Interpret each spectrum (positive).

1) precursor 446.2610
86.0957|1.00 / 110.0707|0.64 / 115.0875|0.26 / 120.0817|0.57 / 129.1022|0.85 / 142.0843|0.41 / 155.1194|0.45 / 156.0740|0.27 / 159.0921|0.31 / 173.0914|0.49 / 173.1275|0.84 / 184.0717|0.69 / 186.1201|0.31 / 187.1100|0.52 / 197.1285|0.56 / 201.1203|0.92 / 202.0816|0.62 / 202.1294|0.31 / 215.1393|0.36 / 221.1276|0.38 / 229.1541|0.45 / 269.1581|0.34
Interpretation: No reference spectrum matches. No formula scored well. Small ions: 173.0914 C7H13N2O3+, 129.1022 C6H13N2O+, 110.0707 C5H8N3+, 86.0957 C5H12N+. Possible markers: 110.0707 (histidine immonium). It comes off at 3.3 min.

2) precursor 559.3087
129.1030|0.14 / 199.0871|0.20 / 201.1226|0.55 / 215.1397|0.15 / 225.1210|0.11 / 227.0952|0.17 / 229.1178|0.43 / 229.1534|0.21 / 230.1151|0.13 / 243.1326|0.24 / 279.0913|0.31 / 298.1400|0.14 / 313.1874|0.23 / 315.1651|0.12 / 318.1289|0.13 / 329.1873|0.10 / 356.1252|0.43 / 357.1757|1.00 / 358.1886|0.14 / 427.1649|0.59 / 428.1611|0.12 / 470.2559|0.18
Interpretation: Best ion formula, uncertain: C24H43N6O9+. A better scan would help confirm this. It comes off at 3.3 min.
Annotated peaks: 199.0871 C12H11N2O+; 201.1226 C9H17N2O3+; 229.1534 C11H21N2O3+; 243.1326 C11H19N2O4+; 298.1400 C13H20N3O5+; 318.1289 C12H20N3O7+; 357.1757 C15H25N4O6+

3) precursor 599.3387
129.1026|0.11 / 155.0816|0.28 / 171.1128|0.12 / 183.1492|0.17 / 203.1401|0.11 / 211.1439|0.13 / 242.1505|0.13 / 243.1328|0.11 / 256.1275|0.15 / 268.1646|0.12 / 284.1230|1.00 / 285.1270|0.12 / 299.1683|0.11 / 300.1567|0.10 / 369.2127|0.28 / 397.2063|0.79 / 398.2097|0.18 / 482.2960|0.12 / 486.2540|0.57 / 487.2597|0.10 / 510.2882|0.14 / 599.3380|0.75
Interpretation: Ion C27H47N6O9+, likely [M+H]+ of C27H46N6O9; structure open. It comes off at 3.3 min.
Annotated peaks: 129.1026 C6H13N2O+; 155.0816 C7H11N2O2+; 171.1128 C8H15N2O2+; 183.1492 C10H19N2O+; 203.1401 C12H17N3+•; 211.1439 C11H19N2O2+; 243.1328 C11H19N2O4+; 256.1275 C11H18N3O4+; 268.1646 C13H22N3O3+; 284.1230 C12H18N3O5+; 299.1683 C12H27O8+; 397.2063 C18H29N4O6+; 482.2960 C23H40N5O6+; 486.2540 C21H36N5O8+; 510.2882 C24H40N5O7+; 599.3380 C27H47N6O9+ precursor

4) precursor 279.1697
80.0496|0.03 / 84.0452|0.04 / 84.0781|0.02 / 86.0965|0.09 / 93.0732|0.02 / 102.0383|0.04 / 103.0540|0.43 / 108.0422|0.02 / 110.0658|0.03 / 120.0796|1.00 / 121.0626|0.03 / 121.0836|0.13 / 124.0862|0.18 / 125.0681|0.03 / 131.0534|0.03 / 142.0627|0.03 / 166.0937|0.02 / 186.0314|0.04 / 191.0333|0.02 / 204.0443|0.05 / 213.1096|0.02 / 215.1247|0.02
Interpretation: Ion C15H23N2O3+, likely [M+H]+ of C15H22N2O3; structure open. A better scan would help confirm this. It comes off at 3.3 min.
Possible structures for C15H22N2O3 [M+H]+ (probability): H-Phe-Leu-OH, CC(C)CC(NC(=O)C(N)Cc1ccccc1)C(=O)O, p=13%; Phenylalanylisoleucine, CCC(C)C(NC(=O)C(N)Cc1ccccc1)C(=O)O, p=4%; something else, p=83%
Annotated peaks: 86.0965 C5H12N+; 103.0540 C8H7+; 120.0796 C8H10N+

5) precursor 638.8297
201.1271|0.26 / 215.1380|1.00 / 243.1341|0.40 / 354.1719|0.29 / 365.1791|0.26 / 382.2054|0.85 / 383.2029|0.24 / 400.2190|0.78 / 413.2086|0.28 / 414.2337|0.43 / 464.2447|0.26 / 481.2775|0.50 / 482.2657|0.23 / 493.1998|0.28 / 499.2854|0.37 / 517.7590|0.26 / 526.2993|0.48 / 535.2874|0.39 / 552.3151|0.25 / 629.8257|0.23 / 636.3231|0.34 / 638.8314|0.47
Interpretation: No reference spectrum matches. No formula scored well. It comes off at 3.3 min.

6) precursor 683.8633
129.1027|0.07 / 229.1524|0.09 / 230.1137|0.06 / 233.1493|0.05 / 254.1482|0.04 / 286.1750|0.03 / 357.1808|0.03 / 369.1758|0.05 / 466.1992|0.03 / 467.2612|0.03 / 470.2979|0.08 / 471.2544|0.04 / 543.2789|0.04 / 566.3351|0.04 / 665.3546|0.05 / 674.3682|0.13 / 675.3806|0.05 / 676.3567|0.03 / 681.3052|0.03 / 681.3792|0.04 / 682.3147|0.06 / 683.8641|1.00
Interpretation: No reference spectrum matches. No formula scored well. Small ions: 129.1027 C6H13N2O+. It comes off at 3.3 min.

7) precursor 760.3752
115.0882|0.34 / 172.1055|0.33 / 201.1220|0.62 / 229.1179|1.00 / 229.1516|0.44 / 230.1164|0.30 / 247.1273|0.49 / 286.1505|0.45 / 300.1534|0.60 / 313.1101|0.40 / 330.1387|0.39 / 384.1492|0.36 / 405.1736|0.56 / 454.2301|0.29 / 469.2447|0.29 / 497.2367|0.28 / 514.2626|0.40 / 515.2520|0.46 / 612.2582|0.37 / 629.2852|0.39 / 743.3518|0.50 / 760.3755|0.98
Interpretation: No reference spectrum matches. No formula scored well. Mass differences fit NH3 to 743.3518. It comes off at 3.4 min.

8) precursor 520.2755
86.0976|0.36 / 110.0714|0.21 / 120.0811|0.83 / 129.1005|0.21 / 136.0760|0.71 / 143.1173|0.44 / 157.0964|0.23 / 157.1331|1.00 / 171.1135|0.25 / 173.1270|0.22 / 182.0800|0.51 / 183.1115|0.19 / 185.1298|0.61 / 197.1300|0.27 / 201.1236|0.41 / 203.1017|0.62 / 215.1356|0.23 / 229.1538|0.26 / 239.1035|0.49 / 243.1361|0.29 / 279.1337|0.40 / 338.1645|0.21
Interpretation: Best ion formula, uncertain: C25H38N5O7+. A better scan would help confirm this. It comes off at 3.4 min.
Annotated peaks: 110.0714 C5H8N3+; 120.0811 C8H10N+; 136.0760 C8H10NO+; 143.1173 C7H15N2O+; 157.0964 C7H13N2O2+; 157.1331 C8H17N2O+; 182.0800 C9H12NO3+; 183.1115 C9H15N2O2+; 201.1236 C9H17N2O3+; 203.1017 C8H15N2O4+; 229.1538 C11H21N2O3+; 239.1035 C14H13N3O+•; 279.1337 C14H19N2O4+; 338.1645 C11H24N5O7+

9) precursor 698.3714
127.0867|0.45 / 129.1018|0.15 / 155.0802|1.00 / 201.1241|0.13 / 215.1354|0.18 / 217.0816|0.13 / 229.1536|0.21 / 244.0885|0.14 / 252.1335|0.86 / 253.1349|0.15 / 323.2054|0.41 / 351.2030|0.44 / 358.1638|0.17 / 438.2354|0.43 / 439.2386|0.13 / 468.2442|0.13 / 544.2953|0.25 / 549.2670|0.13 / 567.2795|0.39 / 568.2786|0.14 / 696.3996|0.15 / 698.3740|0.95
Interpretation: Ion C31H52N7O11+, likely [M+H]+ of C31H51N7O11; structure open. It comes off at 3.4 min.
Annotated peaks: 127.0867 C6H11N2O+; 129.1018 C6H13N2O+; 155.0802 C7H11N2O2+; 229.1536 C11H21N2O3+; 252.1335 C12H18N3O3+; 351.2030 C17H27N4O4+; 698.3740 C31H52N7O11+ precursor

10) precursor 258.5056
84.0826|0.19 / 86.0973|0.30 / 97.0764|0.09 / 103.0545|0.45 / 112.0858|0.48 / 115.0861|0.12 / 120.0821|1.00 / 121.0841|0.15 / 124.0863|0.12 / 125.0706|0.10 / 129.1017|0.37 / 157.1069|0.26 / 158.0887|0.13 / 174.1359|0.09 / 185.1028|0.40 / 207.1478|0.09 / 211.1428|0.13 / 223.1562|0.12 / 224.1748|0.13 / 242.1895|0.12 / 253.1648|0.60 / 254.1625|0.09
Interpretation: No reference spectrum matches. No formula scored well. It comes off at 3.4 min.

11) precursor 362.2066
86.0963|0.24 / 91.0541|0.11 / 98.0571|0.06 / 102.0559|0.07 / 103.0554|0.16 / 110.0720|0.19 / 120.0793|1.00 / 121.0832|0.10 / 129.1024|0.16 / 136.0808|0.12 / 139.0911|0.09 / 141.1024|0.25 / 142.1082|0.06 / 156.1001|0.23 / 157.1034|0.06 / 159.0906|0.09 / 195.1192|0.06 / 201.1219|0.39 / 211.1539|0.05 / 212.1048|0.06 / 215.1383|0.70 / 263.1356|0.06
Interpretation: Ion C19H28N3O4+, likely [M+H]+ of C19H27N3O4; structure open. It comes off at 3.4 min.
Possible structures (probability): Phe-Pro-Val, CC(C)C(NC(=O)C1CCCN1C(=O)C(N)Cc1ccccc1)C(=O)O as [M+H]+, p=14%; Phe-Ile-Thr, CCC(C)C(NC(=O)C(N)Cc1ccccc1)C(=O)NC(C(=O)O)C(C)O as [M+H-H2O]+, p=4%; something else, p=82%
Annotated peaks: 86.0963 C5H12N+; 91.0541 C7H7+; 129.1024 C6H13N2O+; 141.1024 C7H13N2O+; 159.0906 C10H11N2+; 201.1219 C9H17N2O3+; 215.1383 C10H19N2O3+

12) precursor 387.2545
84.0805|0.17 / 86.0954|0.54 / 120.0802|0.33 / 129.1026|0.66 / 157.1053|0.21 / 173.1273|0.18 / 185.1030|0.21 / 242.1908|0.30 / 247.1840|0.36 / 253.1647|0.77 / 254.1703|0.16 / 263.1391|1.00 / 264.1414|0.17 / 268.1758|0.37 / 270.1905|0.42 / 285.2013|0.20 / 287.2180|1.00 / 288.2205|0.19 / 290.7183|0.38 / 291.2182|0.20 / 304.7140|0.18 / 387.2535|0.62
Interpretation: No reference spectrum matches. No formula scored well. Small ions: 129.1026 C6H13N2O+, 120.0802 C8H10N+, 86.0954 C5H12N+, 84.0805 C5H10N+. Possible markers: 120.0802 (phenylalanine immonium), 86.0954 (leucine or isoleucine immonium), 84.0805 (lysine or pipecolate immonium). It comes off at 3.4 min.

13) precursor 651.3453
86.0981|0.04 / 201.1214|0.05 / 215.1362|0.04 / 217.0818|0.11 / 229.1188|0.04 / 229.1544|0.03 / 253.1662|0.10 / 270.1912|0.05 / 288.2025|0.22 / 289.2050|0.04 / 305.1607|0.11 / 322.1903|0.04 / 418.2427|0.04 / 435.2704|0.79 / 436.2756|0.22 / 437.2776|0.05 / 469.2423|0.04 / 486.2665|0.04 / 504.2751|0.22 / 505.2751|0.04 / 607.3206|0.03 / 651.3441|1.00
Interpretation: Ion C29H47N8O9+, likely [M+H]+ of C29H46N8O9; structure open. It comes off at 3.5 min.
Annotated peaks: 229.1544 C11H21N2O3+; 253.1662 C12H21N4O2+; 270.1912 C12H24N5O2+; 288.2025 C12H26N5O3+; 305.1607 C15H21N4O3+; 322.1903 C20H24N3O+; 504.2751 C20H38N7O8+; 505.2751 C24H37N6O6+; 607.3206 C27H43N8O8+; 651.3441 C29H47N8O9+ precursor

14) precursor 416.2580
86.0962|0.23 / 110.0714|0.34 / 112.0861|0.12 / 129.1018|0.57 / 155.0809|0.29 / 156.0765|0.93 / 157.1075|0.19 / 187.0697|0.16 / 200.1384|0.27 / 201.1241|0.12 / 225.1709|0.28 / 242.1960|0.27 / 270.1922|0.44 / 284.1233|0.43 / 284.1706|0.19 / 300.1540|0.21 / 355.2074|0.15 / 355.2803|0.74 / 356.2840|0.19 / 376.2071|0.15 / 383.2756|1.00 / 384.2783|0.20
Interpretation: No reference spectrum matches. No formula scored well. Small ions: 157.1075 C6H13N4O+, 112.0861 C5H10N3+, 86.0962 C5H12N+. Possible markers: 86.0962 (leucine or isoleucine immonium). It comes off at 3.5 min.

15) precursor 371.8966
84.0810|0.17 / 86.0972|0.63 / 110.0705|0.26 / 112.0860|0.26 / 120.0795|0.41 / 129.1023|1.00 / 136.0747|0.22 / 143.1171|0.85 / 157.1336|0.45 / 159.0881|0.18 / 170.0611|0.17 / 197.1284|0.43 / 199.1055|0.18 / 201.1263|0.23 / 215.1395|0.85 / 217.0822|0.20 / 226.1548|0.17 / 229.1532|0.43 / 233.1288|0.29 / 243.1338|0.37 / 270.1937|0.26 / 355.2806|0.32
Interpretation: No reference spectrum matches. No formula scored well. Small ions: 157.1336 C8H17N2O+, 129.1023 C6H13N2O+, 112.0860 C5H10N3+, 110.0705 C5H8N3+, 84.0810 C5H10N+. Possible markers: 110.0705 (histidine immonium), 84.0810 (lysine or pipecolate immonium). It comes off at 3.5 min.

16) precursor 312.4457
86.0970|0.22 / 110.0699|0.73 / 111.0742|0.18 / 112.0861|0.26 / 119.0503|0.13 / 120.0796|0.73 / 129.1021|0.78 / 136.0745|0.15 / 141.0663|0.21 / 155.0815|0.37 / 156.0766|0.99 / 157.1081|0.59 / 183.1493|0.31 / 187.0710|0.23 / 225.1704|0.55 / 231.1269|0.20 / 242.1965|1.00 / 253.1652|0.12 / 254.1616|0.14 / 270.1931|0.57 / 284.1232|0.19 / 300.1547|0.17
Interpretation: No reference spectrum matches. No formula scored well. Small ions: 112.0861 C5H10N3+, 86.0970 C5H12N+. Possible markers: 86.0970 (leucine or isoleucine immonium). It comes off at 3.5 min.

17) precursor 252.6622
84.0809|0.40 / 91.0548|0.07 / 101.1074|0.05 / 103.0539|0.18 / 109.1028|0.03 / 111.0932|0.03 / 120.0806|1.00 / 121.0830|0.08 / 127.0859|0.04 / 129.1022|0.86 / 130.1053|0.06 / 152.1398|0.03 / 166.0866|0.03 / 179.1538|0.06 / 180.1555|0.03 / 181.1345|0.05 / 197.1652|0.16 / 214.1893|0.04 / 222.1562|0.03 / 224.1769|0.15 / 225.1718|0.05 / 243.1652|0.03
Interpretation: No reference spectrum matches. No formula scored well. It comes off at 3.5 min.

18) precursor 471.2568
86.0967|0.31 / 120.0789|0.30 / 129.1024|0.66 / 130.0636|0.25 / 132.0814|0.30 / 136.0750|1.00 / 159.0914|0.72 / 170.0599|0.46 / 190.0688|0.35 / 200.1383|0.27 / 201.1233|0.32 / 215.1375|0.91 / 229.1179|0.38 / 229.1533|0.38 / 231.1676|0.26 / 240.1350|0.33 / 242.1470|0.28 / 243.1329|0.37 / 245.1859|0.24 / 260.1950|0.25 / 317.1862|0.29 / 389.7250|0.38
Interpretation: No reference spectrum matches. No formula scored well. Small ions: 159.0914 C10H11N2+, 129.1024 C6H13N2O+, 86.0967 C5H12N+. Possible markers: 159.0914 (tryptophan immonium), 86.0967 (leucine or isoleucine immonium). It comes off at 3.6 min.

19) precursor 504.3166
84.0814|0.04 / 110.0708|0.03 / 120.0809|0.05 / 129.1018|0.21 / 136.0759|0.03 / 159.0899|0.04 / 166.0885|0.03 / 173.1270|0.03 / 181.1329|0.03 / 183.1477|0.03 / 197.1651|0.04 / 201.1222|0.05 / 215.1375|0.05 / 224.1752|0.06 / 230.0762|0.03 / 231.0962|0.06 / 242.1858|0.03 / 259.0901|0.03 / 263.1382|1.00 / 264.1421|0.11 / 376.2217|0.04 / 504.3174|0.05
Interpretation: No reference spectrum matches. No formula scored well. It comes off at 3.6 min.

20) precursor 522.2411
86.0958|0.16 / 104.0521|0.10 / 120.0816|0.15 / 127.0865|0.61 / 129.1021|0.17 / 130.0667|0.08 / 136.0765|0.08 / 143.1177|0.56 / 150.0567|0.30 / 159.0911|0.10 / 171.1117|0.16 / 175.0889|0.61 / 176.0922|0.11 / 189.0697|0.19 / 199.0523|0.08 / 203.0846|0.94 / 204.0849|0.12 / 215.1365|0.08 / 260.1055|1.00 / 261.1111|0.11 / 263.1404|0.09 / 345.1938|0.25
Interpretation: Best ion formula, uncertain: C21H40N5O6S2+. It comes off at 3.6 min.
Annotated peaks: 86.0958 C5H12N+; 104.0521 C4H10NS+; 127.0865 C6H11N2O+; 129.1021 C6H13N2O+; 143.1177 C7H15N2O+; 159.0911 C10H11N2+; 171.1117 C8H15N2O2+; 175.0889 C7H15N2OS+; 199.0523 C8H11N2O2S+; 345.1938 C15H29N4O3S+

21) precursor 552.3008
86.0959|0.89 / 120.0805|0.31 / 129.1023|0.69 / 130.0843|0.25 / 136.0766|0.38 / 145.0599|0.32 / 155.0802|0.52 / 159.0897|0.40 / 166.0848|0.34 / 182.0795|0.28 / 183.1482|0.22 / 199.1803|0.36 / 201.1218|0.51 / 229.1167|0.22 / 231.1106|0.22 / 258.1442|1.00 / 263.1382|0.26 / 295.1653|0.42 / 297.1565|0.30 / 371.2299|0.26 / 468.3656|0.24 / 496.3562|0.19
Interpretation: Best ion formula, uncertain: C26H42N5O8+. It comes off at 3.6 min.
Annotated peaks: 86.0959 C5H12N+; 120.0805 C8H10N+; 129.1023 C6H13N2O+; 145.0599 C5H9N2O3+; 166.0848 C7H10N4O+•; 182.0795 C7H10N4O2+•; 183.1482 C10H19N2O+; 199.1803 C11H23N2O+; 229.1167 C10H17N2O4+; 258.1442 C11H20N3O4+; 263.1382 C14H19N2O3+; 295.1653 C15H23N2O4+

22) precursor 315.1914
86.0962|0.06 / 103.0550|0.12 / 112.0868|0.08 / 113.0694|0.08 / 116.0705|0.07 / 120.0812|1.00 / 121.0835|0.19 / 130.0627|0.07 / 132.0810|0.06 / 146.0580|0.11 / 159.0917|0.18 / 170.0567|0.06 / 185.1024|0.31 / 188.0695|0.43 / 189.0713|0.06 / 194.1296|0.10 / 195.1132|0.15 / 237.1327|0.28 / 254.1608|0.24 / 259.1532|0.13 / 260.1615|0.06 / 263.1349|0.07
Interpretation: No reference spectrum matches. No formula scored well. Small ions: 120.0812 C8H10N+, 116.0705 C5H10NO2+, 86.0962 C5H12N+. Possible markers: 120.0812 (phenylalanine immonium). It comes off at 3.6 min.

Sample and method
Organism: Homo sapiens
MS platform: maXis
Sample metadata: material: sputum; extract: ethyl acetate and methanol; clinical group: cystic fibrosis; method: Bruker maXis Impact II, C18 reversed-phase LC-MS/MS
Project: Longitudinal CF Sputum Samples
Tags: Cystic Fibrosis
